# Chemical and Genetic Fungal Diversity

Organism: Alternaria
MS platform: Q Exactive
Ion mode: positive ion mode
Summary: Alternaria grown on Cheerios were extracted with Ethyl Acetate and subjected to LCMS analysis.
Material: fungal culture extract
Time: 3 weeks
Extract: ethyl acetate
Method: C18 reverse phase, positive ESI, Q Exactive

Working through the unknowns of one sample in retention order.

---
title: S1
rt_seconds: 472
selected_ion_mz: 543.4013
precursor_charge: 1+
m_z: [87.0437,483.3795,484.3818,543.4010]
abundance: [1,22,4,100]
assignment: ["C4H7O2+","C30H52NaO3+ (loss of C2H4O2)",null,"precursor"]
Call: Ion formula probably C32H56NaO5+. (p = 0.83)

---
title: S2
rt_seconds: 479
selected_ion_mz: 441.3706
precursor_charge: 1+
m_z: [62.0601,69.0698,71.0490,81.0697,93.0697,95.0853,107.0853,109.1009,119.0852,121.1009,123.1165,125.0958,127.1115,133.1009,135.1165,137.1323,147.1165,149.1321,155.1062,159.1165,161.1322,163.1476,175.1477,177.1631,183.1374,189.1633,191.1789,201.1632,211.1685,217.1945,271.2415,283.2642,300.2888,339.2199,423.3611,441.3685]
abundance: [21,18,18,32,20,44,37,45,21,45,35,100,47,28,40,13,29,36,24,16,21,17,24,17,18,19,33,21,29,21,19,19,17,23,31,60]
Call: Mass differences fit H2O to 423.3611. By mass alone: 163.1476 C12H19+, 161.1322 C12H17+, 159.1165 C12H15+, 155.1062 C9H15O2+, 149.1321 C11H17+, 147.1165 C11H15+, 137.1323 C10H17+, 135.1165 C10H15+, 133.1009 C10H13+, 127.1115 C8H15O+, 125.0958 C8H13O+, 123.1165 C9H15+, 121.1009 C9H13+, 119.0852 C9H11+, 109.1009 C8H13+, 107.0853 C8H11+, 95.0853 C7H11+, 93.0697 C7H9+, 81.0697 C6H9+, 71.0490 C4H7O+, 69.0698 C5H9+, 62.0601 C2H8NO+.

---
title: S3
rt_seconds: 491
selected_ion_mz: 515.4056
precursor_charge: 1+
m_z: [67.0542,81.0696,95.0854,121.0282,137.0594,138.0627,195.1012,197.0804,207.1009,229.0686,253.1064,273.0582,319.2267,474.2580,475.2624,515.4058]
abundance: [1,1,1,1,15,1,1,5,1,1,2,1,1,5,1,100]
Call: By mass alone: 137.0594 C8H9O2+, 95.0854 C7H11+, 81.0696 C6H9+, 67.0542 C5H7+.

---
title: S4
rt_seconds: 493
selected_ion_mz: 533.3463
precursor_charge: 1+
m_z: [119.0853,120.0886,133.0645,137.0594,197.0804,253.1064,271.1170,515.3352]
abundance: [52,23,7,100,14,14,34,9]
assignment: ["C9H11+",null,"C9H9O+","C8H9O2+","C10H13O4+","C13H17O5+","C13H19O6+","C31H47O6+ (loss of H2O)"]
Call: Ion formula probably C31H49O7+. (p = 0.58).
Structure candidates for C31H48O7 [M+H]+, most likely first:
  0.11 CCCCCC=CCC=CCCCCCCCC(=O)OCC(O)COC(=O)CCc1ccc(O)c(OC)c1 (in silico)
  0.89 other

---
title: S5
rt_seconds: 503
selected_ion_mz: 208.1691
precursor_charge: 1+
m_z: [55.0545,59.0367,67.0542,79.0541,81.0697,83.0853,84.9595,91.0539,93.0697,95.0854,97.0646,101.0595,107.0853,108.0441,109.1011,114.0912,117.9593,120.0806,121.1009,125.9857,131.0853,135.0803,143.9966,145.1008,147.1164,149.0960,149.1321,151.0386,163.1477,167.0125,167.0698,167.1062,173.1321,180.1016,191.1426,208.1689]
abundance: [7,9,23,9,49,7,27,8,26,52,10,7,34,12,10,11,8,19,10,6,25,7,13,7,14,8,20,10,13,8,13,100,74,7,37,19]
assignment: ["C4H7+ (loss of C9H15NO)",null,"C5H7+ (loss of C8H15NO)","C6H7+ (loss of C7H15NO)","C6H9+ (loss of C7H13NO)","C6H11+ (loss of C7H11NO)",null,"C7H7+ (loss of C6H15NO)","C7H9+ (loss of C6H13NO)","C7H11+ (loss of C6H11NO)","C6H9O+ (loss of C7H13N)",null,"C8H11+ (loss of C5H11NO)","C6H6NO+ (loss of C7H16)","C8H13+ (loss of C5H9NO)","C6H12NO+ (loss of C7H10)",null,"C8H10N+ (loss of C5H12O)","C9H13+ (loss of C4H9NO)",null,"C10H11+ (loss of C3H11NO)","C9H11O+ (loss of C4H11N)",null,"C11H13+ (loss of C2H9NO)","C11H15+ (loss of C2H7NO)","C10H13O+ (loss of C3H9N)","C11H17+ (loss of C2H5NO)",null,"C12H19+ (loss of CH3NO)",null,null,null,"C13H17+ (loss of H2O + NH3)",null,"C13H19O+ (loss of NH3)","precursor"]
Call: The ion is C13H22NO+. (p = 0.99)

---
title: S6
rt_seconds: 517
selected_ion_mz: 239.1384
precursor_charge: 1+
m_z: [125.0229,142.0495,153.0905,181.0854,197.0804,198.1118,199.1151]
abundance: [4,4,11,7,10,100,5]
assignment: ["C6H5O3+ (loss of C6H14N2)","C6H8NO3+ (loss of C6H11N)","C9H13O2+ (loss of C3H6N2O)","C10H13O3+ (loss of C2H6N2)",null,"C10H16NO3+ (loss of C2H3N)",null]
Call: Ion formula probably C12H19N2O3+. (p = 0.87)

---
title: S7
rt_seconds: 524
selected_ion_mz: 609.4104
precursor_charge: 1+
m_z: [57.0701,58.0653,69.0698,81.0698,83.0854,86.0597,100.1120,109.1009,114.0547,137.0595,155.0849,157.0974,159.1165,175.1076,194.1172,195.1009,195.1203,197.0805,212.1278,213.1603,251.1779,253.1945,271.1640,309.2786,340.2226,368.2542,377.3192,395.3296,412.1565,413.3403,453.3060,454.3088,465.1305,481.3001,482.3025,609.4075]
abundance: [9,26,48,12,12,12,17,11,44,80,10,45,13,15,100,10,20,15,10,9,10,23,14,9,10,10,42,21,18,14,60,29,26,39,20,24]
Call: By mass alone: 159.1165 C12H15+, 155.0849 C12H11+, 137.0595 C8H9O2+, 114.0547 C5H8NO2+, 109.1009 C8H13+, 100.1120 C6H14N+, 86.0597 C4H8NO+, 83.0854 C6H11+, 81.0698 C6H9+, 69.0698 C5H9+, 58.0653 C3H8N+, 57.0701 C4H9+.

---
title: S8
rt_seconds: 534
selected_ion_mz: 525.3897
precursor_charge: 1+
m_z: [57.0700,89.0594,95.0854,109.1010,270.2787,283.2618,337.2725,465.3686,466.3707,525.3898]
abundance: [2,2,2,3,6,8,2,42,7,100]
assignment: ["C4H9+",null,"C7H11+","C8H13+",null,"C18H35O2+","C21H37O3+ (loss of C11H17NaO)","C30H50NaO2+ (loss of C2H4O2)",null,"precursor"]
Call: Ion formula probably C32H54NaO4+. (p = 0.51)

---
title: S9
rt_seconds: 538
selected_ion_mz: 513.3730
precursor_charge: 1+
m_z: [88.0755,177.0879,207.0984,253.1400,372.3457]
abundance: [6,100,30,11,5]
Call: By mass alone: 88.0755 C4H10NO+.

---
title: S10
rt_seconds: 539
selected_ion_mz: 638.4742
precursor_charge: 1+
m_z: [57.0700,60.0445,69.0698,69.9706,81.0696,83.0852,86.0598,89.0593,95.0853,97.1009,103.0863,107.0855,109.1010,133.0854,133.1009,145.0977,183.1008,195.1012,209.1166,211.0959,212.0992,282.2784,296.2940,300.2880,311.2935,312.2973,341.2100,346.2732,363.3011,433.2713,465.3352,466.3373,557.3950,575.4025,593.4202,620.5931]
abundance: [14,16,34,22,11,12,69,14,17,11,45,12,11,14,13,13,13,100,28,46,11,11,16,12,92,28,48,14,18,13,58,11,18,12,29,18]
assignment: ["C4H9+","C2H6NO+","C5H9+",null,"C6H9+","C6H11+","C4H8NO+",null,"C7H11+","C7H13+",null,"C8H11+","C8H13+",null,"C10H13+",null,"C10H15O3+","C11H15O3+","C12H17O3+","C11H15O4+",null,"C18H36NO+","C19H38NO+",null,"C20H39O2+",null,"C22H29O3+","C22H36NO2+",null,null,null,null,null,null,null,null]
Call: Ion formula probably C38H65NNaO5+. Another ion of the same compound would help confirm this. (p = 0.52)

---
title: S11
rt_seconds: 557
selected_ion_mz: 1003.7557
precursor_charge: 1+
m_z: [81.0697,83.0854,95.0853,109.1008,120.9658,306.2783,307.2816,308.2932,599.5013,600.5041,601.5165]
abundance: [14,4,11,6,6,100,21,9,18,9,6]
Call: By mass alone: 109.1008 C8H13+, 95.0853 C7H11+, 81.0697 C6H9+.

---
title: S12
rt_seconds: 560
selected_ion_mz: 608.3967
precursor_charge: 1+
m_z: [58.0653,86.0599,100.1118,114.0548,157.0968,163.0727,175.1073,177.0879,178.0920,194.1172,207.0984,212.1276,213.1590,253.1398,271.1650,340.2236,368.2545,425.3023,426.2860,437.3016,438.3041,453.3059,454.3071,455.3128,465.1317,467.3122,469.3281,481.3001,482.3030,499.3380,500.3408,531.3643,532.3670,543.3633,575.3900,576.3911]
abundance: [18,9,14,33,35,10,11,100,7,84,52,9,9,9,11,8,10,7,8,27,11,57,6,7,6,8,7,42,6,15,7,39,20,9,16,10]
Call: By mass alone: 157.0968 C7H13N2O2+, 114.0548 C5H8NO2+, 100.1118 C6H14N+, 86.0599 C4H8NO+, 58.0653 C3H8N+.

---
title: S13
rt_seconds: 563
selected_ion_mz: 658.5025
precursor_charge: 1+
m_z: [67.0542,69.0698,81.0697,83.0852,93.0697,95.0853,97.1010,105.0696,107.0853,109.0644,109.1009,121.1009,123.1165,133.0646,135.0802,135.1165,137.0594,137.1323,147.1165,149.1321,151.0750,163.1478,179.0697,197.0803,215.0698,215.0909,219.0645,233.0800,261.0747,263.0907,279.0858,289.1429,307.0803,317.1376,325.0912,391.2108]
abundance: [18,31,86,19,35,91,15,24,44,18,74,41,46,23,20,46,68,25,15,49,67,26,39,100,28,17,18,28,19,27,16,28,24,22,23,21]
assignment: ["C5H7+","C5H9+","C6H9+","C6H11+","C7H9+","C7H11+","C7H13+","C8H9+","C8H11+","C7H9O+","C8H13+","C9H13+","C9H15+","C9H9O+","C9H11O+","C10H15+","C8H9O2+","C10H17+","C11H15+","C11H17+","C9H11O2+","C12H19+","C10H11O3+","C10H13O4+","C13H11O3+","C10H15O5+","C12H11O4+","C13H13O4+","C14H13O5+","C14H15O5+","C14H15O6+","C17H21O4+",null,"C18H21O5+",null,"C22H31O6+"]
Call: Ion formula probably C40H68NO6+. Another ion of the same compound would help confirm this. (p = 0.73)

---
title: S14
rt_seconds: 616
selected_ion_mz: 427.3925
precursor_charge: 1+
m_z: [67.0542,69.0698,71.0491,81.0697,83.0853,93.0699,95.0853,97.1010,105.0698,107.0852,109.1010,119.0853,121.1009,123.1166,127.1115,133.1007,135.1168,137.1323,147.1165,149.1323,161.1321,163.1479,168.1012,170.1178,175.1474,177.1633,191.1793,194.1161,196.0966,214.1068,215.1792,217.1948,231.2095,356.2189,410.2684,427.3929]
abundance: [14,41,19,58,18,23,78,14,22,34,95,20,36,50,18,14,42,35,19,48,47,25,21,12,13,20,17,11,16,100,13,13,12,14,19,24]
assignment: ["C5H7+","C5H9+","C4H7O+","C6H9+","C6H11+","C7H9+","C7H11+","C7H13+","C8H9+","C8H11+","C8H13+","C9H11+","C9H13+","C9H15+","C8H15O+","C10H13+","C10H15+","C10H17+","C11H15+","C11H17+","C12H17+","C12H19+",null,null,"C13H19+","C13H21+","C14H23+",null,null,null,"C16H23+","C16H25+","C17H27+ (loss of C13H24O)",null,null,"precursor"]
Call: C30H51O+; most likely C30H50O as [M+H]+. No structure assigned. Likely class: Prenol lipids. (p = 0.91).
Structure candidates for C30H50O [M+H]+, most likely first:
  0.28 Friedelin, CC1C(=O)CCC2C1(C)CCC1C2(C)CCC2(C)C3CC(C)(C)CCC3(C)CCC12C
  0.08 Germanicol, CC1(C)C=C2C3CCC4C5(C)CCC(O)C(C)(C)C5CCC4(C)C3(C)CCC2(C)CC1
  0.05 CC1C(=O)CCC2C1(C)CCC1(C)C3(C)CCC4(C)CCC(C)(C)CC4C3CCC21C
  0.03 CC1CC(C)(C)CC2C1CCC1(C)C3CCC4(C)C(C)C(=O)CCC4C3(C)CCC21C
  0.56 other

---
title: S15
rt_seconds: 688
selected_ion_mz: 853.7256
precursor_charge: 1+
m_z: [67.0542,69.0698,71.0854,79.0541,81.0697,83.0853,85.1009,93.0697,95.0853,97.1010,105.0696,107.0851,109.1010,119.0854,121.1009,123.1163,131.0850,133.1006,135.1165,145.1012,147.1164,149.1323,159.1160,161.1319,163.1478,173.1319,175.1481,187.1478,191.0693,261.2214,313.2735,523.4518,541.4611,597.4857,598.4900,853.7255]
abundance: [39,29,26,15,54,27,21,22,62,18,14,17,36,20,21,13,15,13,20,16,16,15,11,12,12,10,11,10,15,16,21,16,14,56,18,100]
assignment: ["C5H7+","C5H9+","C5H11+","C6H7+","C6H9+","C6H11+","C6H13+","C7H9+","C7H11+","C7H13+","C8H9+","C8H11+","C8H13+","C9H11+","C9H13+","C9H15+","C10H11+","C10H13+","C10H15+","C11H13+","C11H15+","C11H17+","C12H15+","C12H17+","C12H19+","C13H17+","C13H19+","C14H19+","C11H11O3+","C18H29O+","C19H37O3+",null,"C36H61O3+","C37H66NaO4+",null,"precursor"]
Call: C53H98NaO6+; most likely C53H98O6 as [M+Na]+. No structure assigned. (p = 0.70)
